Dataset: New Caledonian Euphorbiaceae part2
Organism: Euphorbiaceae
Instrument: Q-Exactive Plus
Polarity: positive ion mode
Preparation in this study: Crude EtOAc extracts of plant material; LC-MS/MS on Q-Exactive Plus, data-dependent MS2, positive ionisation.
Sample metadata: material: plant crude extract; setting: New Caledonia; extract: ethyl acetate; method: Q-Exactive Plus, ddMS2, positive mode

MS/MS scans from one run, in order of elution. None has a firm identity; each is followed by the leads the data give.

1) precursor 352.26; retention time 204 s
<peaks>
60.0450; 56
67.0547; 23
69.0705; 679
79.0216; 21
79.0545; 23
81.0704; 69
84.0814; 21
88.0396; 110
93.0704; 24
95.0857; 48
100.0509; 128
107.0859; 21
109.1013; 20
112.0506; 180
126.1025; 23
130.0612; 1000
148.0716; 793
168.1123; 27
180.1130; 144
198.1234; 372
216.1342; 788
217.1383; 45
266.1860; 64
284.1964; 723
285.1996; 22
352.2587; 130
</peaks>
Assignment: Fragments with one fitting formula: 112.0506 C4H6N3O+, 100.0509 C3H6N3O+, 88.0396 C3H6NO2+, 81.0704 C6H9+, 69.0705 C5H9+, 60.0450 C2H6NO+.

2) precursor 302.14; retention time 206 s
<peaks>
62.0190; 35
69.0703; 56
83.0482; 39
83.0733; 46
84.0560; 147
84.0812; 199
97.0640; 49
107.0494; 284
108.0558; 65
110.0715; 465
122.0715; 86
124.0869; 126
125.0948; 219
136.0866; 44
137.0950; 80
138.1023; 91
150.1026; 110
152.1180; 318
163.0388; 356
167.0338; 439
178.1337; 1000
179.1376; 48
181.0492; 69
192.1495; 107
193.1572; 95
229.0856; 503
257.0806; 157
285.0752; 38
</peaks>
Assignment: Fragments with one fitting formula: 150.1026 C8H12N3+, 138.1023 C7H12N3+, 124.0869 C6H10N3+, 122.0715 C6H8N3+, 110.0715 C5H8N3+, 107.0494 C7H7O+, 84.0812 C5H10N+, 84.0560 C3H6N3+, 69.0703 C5H9+. Often a marker: 110.0715 (histidine immonium), 84.0812 (lysine or pipecolate immonium); isomers are possible.

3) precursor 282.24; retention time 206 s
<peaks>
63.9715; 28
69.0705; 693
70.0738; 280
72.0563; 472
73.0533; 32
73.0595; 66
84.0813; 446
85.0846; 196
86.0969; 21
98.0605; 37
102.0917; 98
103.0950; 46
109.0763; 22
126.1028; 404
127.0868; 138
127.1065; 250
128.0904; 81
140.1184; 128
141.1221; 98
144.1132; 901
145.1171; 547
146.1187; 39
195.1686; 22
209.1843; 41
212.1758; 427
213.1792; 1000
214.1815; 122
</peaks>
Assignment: Fragments with one fitting formula: 102.0917 C5H12NO+, 69.0705 C5H9+.
